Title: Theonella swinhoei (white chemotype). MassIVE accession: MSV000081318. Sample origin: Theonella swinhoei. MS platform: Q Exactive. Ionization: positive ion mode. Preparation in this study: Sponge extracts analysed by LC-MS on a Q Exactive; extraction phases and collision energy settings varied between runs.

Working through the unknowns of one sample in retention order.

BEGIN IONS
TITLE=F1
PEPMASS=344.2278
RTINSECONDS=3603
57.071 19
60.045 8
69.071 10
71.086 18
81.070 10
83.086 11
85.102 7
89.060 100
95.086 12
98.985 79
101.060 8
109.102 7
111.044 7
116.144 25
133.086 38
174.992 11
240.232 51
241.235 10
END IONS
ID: Small ions: 116.144 C7H18N+, 111.044 C6H7O2+, 109.102 C8H13+, 101.060 C5H9O2+, 95.086 C7H11+, 89.060 C4H9O2+, 85.102 C6H13+, 83.086 C6H11+, 81.070 C6H9+, 71.086 C5H11+, 69.071 C5H9+, 60.045 C2H6NO+, 57.071 C4H9+. Often a marker: 89.060 (polyethylene glycol unit); isomers are possible. Formula: undetermined. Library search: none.

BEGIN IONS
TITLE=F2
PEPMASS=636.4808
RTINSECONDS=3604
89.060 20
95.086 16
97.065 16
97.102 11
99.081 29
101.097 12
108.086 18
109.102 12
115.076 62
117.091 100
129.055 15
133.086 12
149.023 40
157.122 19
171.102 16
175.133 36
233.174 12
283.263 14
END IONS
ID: Small ions: 129.055 C6H9O3+, 117.091 C6H13O2+, 115.076 C6H11O2+, 109.102 C8H13+, 101.097 C6H13O+, 99.081 C6H11O+, 97.102 C7H13+, 97.065 C6H9O+, 95.086 C7H11+, 89.060 C4H9O2+. Often a marker: 89.060 (polyethylene glycol unit); isomers are possible. Formula: undetermined. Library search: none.

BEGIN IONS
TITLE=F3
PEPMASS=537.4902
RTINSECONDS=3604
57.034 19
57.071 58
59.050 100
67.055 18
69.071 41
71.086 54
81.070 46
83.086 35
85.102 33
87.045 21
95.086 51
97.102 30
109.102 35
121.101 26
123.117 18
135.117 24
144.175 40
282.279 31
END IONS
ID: Small ions: 144.175 C9H22N+, 135.117 C10H15+, 123.117 C9H15+, 121.101 C9H13+, 109.102 C8H13+, 97.102 C7H13+, 95.086 C7H11+, 87.045 C4H7O2+, 85.102 C6H13+, 83.086 C6H11+, 81.070 C6H9+, 71.086 C5H11+, 69.071 C5H9+, 67.055 C5H7+, 59.050 C3H7O+, 57.071 C4H9+, 57.034 C3H5O+. Formula: undetermined. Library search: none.

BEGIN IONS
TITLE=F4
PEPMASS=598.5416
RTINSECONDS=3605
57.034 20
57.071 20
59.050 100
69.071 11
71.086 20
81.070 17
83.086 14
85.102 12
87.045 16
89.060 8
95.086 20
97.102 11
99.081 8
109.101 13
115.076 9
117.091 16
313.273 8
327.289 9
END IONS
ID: Small ions: 117.091 C6H13O2+, 115.076 C6H11O2+, 109.101 C8H13+, 99.081 C6H11O+, 97.102 C7H13+, 95.086 C7H11+, 89.060 C4H9O2+, 87.045 C4H7O2+, 85.102 C6H13+, 83.086 C6H11+, 81.070 C6H9+, 71.086 C5H11+, 69.071 C5H9+, 59.050 C3H7O+, 57.071 C4H9+, 57.034 C3H5O+. Formula: undetermined. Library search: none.

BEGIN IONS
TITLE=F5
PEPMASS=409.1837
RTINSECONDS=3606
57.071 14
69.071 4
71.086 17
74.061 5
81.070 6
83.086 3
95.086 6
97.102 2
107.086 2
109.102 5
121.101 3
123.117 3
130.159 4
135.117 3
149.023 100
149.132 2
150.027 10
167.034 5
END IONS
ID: Small ions: 95.086 C7H11+, 81.070 C6H9+, 71.086 C5H11+, 57.071 C4H9+. Formula: undetermined. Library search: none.

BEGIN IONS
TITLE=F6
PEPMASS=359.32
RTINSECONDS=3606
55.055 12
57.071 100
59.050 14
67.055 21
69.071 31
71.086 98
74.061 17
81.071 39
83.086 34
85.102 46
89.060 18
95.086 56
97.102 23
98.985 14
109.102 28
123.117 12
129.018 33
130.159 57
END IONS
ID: Small ions: 130.159 C8H20N+, 123.117 C9H15+, 109.102 C8H13+, 97.102 C7H13+, 95.086 C7H11+, 89.060 C4H9O2+, 85.102 C6H13+, 83.086 C6H11+, 81.071 C6H9+, 74.061 C3H8NO+, 71.086 C5H11+, 69.071 C5H9+, 67.055 C5H7+, 59.050 C3H7O+. Often a marker: 89.060 (polyethylene glycol unit); isomers are possible. Formula: undetermined. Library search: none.

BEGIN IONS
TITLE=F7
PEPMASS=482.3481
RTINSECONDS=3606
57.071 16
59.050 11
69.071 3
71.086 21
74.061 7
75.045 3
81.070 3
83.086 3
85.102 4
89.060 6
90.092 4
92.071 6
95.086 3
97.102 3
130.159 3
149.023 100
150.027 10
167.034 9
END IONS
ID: Small ions: 92.071 C3H10NO2+, 89.060 C4H9O2+, 74.061 C3H8NO+, 71.086 C5H11+, 59.050 C3H7O+, 57.071 C4H9+. Formula: undetermined. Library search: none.

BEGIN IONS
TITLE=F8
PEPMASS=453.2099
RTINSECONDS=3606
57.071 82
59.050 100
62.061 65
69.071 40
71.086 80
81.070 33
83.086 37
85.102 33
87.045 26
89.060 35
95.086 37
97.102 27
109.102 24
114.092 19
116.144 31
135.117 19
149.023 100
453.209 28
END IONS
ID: Small ions: 135.117 C10H15+, 116.144 C7H18N+, 114.092 C6H12NO+, 109.102 C8H13+, 97.102 C7H13+, 95.086 C7H11+, 89.060 C4H9O2+, 87.045 C4H7O2+, 85.102 C6H13+, 83.086 C6H11+, 81.070 C6H9+, 71.086 C5H11+, 69.071 C5H9+, 62.061 C2H8NO+, 59.050 C3H7O+, 57.071 C4H9+. Often a marker: 89.060 (polyethylene glycol unit); isomers are possible. Formula: undetermined. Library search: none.

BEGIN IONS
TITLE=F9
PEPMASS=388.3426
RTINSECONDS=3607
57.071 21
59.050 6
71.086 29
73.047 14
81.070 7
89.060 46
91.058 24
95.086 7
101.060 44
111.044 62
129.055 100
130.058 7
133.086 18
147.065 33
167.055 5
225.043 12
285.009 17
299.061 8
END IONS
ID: Small ions: 129.055 C6H9O3+, 111.044 C6H7O2+, 101.060 C5H9O2+, 95.086 C7H11+, 89.060 C4H9O2+, 81.070 C6H9+, 71.086 C5H11+, 59.050 C3H7O+, 57.071 C4H9+. Often a marker: 89.060 (polyethylene glycol unit); isomers are possible. Formula: undetermined. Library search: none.

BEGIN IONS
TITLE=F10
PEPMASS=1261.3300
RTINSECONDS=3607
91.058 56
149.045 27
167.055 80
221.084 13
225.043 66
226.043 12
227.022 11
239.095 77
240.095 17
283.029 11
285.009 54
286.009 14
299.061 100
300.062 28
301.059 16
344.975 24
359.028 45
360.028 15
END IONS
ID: Reads as siloxane background ion.

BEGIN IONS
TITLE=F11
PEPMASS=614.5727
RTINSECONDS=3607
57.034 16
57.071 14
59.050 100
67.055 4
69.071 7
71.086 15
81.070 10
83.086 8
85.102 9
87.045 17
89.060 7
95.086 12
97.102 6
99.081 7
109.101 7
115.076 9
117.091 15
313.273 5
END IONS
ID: Small ions: 117.091 C6H13O2+, 115.076 C6H11O2+, 109.101 C8H13+, 99.081 C6H11O+, 97.102 C7H13+, 95.086 C7H11+, 89.060 C4H9O2+, 87.045 C4H7O2+, 85.102 C6H13+, 83.086 C6H11+, 81.070 C6H9+, 71.086 C5H11+, 69.071 C5H9+, 59.050 C3H7O+, 57.071 C4H9+, 57.034 C3H5O+. Formula: undetermined. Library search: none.

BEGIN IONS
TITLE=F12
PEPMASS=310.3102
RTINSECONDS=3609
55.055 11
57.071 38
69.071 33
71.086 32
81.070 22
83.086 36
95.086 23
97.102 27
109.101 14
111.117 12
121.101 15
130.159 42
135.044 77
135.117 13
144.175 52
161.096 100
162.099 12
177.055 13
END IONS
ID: Small ions: 144.175 C9H22N+, 130.159 C8H20N+, 111.117 C8H15+, 109.101 C8H13+, 97.102 C7H13+, 95.086 C7H11+, 83.086 C6H11+, 81.070 C6H9+, 71.086 C5H11+, 69.071 C5H9+, 57.071 C4H9+, 55.055 C4H7+. Formula: undetermined. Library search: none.

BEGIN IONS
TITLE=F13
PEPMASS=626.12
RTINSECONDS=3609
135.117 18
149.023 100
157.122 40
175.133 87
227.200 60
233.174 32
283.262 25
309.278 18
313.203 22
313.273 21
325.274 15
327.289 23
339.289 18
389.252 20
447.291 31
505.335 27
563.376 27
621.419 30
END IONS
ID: Small ions: 135.117 C10H15+. Formula: undetermined. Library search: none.

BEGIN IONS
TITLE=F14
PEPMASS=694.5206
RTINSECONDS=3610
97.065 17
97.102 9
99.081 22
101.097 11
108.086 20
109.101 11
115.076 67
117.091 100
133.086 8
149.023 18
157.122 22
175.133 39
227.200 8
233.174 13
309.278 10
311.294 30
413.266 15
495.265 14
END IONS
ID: Small ions: 117.091 C6H13O2+, 115.076 C6H11O2+, 109.101 C8H13+, 101.097 C6H13O+, 99.081 C6H11O+, 97.102 C7H13+, 97.065 C6H9O+. Formula: undetermined. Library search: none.

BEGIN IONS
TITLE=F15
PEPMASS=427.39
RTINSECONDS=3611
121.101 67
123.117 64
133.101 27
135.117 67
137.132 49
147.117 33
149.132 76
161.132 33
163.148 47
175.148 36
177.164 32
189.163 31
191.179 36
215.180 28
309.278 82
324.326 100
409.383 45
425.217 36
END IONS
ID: Small ions: 149.132 C11H17+, 137.132 C10H17+, 133.101 C10H13+, 123.117 C9H15+, 121.101 C9H13+. Formula: undetermined. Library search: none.

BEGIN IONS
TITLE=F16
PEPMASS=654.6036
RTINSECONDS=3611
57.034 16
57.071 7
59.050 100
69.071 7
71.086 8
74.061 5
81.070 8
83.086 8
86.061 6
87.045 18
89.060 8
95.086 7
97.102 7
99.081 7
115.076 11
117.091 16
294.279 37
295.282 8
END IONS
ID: Small ions: 117.091 C6H13O2+, 115.076 C6H11O2+, 99.081 C6H11O+, 97.102 C7H13+, 95.086 C7H11+, 89.060 C4H9O2+, 87.045 C4H7O2+, 86.061 C4H8NO+, 83.086 C6H11+, 81.070 C6H9+, 74.061 C3H8NO+, 71.086 C5H11+, 69.071 C5H9+, 59.050 C3H7O+, 57.071 C4H9+, 57.034 C3H5O+. Formula: undetermined. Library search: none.

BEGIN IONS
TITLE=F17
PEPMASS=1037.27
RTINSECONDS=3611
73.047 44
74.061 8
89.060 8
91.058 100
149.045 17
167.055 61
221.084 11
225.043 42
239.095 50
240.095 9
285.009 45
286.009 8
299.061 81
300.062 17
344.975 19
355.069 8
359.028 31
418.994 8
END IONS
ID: Reads as siloxane background ion.

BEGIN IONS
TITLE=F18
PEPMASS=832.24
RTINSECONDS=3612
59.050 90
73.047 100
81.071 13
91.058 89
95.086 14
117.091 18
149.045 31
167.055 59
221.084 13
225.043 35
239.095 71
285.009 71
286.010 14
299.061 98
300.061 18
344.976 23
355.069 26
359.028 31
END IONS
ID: Reads as siloxane background ion.

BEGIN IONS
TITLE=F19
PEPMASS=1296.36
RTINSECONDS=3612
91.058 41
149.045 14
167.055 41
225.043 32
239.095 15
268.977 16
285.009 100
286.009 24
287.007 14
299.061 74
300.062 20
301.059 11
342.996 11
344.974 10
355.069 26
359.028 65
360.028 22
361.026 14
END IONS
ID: Reads as siloxane background ion.

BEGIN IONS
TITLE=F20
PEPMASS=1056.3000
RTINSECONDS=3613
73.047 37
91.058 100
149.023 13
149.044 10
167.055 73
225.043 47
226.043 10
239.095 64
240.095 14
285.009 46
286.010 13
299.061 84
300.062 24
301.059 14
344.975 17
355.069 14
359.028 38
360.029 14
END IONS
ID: Reads as siloxane background ion.

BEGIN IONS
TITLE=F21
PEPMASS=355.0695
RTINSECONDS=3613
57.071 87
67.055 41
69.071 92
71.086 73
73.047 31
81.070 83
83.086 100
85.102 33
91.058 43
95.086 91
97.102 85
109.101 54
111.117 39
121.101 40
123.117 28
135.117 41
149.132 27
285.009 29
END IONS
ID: Small ions: 149.132 C11H17+, 135.117 C10H15+, 123.117 C9H15+, 121.101 C9H13+, 111.117 C8H15+, 109.101 C8H13+, 97.102 C7H13+, 95.086 C7H11+, 85.102 C6H13+, 83.086 C6H11+, 81.070 C6H9+, 71.086 C5H11+, 69.071 C5H9+, 67.055 C5H7+, 57.071 C4H9+. Formula: undetermined. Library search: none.

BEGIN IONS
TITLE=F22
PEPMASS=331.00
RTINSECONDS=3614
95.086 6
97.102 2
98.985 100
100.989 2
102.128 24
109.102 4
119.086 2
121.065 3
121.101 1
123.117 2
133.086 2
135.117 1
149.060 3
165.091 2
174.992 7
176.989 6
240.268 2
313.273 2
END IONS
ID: Small ions: 102.128 C6H16N+, 95.086 C7H11+. Formula: undetermined. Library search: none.

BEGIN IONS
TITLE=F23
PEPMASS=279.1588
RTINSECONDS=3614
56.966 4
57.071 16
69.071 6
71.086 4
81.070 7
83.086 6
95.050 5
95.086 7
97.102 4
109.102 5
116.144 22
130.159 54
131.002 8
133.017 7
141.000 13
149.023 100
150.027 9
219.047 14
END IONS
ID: Small ions: 130.159 C8H20N+, 116.144 C7H18N+, 95.086 C7H11+, 95.050 C6H7O+, 83.086 C6H11+, 81.070 C6H9+, 69.071 C5H9+, 57.071 C4H9+. Formula: undetermined. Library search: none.

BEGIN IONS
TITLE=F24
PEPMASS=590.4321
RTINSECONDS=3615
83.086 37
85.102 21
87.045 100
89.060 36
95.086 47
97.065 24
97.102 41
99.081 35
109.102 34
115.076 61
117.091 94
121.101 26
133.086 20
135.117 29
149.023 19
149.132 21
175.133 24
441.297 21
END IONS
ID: Small ions: 135.117 C10H15+, 121.101 C9H13+, 117.091 C6H13O2+, 115.076 C6H11O2+, 109.102 C8H13+, 99.081 C6H11O+, 97.102 C7H13+, 97.065 C6H9O+, 95.086 C7H11+, 89.060 C4H9O2+, 87.045 C4H7O2+, 85.102 C6H13+, 83.086 C6H11+. Often a marker: 89.060 (polyethylene glycol unit); isomers are possible. Formula: undetermined. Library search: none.

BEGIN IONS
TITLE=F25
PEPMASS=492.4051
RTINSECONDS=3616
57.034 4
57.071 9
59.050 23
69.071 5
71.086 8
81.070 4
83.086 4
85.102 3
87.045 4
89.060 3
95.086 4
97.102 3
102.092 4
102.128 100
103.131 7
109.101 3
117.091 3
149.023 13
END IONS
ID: Small ions: 102.128 C6H16N+, 71.086 C5H11+, 59.050 C3H7O+, 57.071 C4H9+. Formula: undetermined. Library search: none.
